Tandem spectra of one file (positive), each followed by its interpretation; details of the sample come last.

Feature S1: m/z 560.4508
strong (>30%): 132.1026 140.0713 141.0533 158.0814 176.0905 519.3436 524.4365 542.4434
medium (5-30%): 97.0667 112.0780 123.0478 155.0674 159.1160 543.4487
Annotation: Best ion formula, uncertain: C31H62NO7+. Observed at 8.1 min.

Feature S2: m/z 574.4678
strong (>30%): 142.0879 154.0859 [C8H12NO2+] 172.0968 [C8H14NO3+] 190.1079 [C8H16NO4+] 538.4474 [C32H60NO5+] 556.4611
medium (5-30%): 136.0782 137.0597 [C8H9O2+] 155.0697 [C8H11O3+] 515.2455 516.2533 535.3367 536.3428 557.4704
Annotation: Best ion formula, uncertain: C32H64NO7+. (p = 0.80). Observed at 8.1 min.

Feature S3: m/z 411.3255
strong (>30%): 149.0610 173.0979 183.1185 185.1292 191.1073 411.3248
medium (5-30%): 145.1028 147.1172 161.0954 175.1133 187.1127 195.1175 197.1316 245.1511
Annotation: Best ion formula, uncertain: C28H43O2+. Observed at 8.1 min.

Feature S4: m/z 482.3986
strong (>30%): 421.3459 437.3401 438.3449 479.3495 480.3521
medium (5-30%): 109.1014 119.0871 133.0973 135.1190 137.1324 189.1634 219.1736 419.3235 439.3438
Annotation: Best ion formula, uncertain: C32H52NO2+. This ion alone may not settle the call. Observed at 8.2 min.

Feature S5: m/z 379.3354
strong (>30%): 157.1015 [C12H13+] 159.1170 [C12H15+] 379.3345 [C28H43+ precursor]
medium (5-30%): 95.0864 [C7H11+] 123.1169 [C9H15+] 142.0773 158.1048 171.1179 183.1157 [C14H15+] 185.1327 [C14H17+] 197.1332 [C15H17+] 211.1480 [C16H19+] 225.1640 [C17H21+] 377.3201
Annotation: Best ion formula, uncertain: C28H43+. (p = 0.77). Observed at 8.3 min.
Structure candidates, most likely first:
Cc1c2c(cc3c1CCC1(C)C3CCC1C(C)CCC(C)C(C)C)CC(O)CC2 as [M+H-H2O]+ (0.07)
Cc1c2c(cc3c1CCC1(C)C3CCC1C(C)CCC(C)C(C)C)CCC=C2 as [M+H]+ (0.06)
not listed (0.87)

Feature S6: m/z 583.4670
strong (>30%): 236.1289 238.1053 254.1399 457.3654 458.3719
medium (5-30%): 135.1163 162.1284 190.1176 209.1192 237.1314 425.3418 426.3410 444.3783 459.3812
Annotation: Small ions: 162.1284 C11H16N+, 135.1163 C10H15+. No confident formula. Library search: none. Observed at 8.4 min.

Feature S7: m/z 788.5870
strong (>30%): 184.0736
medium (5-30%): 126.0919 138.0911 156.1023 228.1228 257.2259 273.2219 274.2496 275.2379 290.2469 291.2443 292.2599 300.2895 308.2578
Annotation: Small ions: 156.1023 C8H14NO2+, 126.0919 C7H12NO+. No confident formula. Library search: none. Observed at 8.4 min.

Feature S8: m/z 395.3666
strong (>30%): 133.1014 [C10H13+] 145.1014 [C11H13+] 147.1166 [C11H15+] 157.1008 [C12H13+] 159.1165 [C12H15+] 173.1325 [C13H17+] 199.1478 [C15H19+] 395.3663 [C29H47+ precursor]
medium (5-30%): 105.0702 [C8H9+] 131.0844 [C10H11+] 161.1321 [C12H17+] 185.1327 [C14H17+] 213.1642 [C16H21+] 241.1964
Annotation: Best ion formula, uncertain: C29H47+. Likely class: Steroids and steroid derivatives. (p = 0.88). Observed at 8.4 min.
Structure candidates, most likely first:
Ikshusterol, CCC(CCC(C)C1CCC2C3C(O)C=C4CC(O)CCC4(C)C3CCC12C)C(C)C as [M+H-2H2O]+ (0.19)
Stigmast-4-ene-3,6-diol, CCC(CCC(C)C1CCC2C3CC(O)C4=CC(O)CCC4(C)C3CCC12C)C(C)C as [M+H-2H2O]+ (0.04)
CCC(CCC(C)C1CCC2C3C=CC4=CC=CCC4(C)C3CCC12C)C(C)C as [M+H]+ (0.04)
not listed (0.73)

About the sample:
Source: Atta texana
MS platform: maXis
Material: ant trash material
Method: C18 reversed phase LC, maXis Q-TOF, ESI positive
Setting: trash location TT
Extract: dichloromethane-methanol (2:1)
Title: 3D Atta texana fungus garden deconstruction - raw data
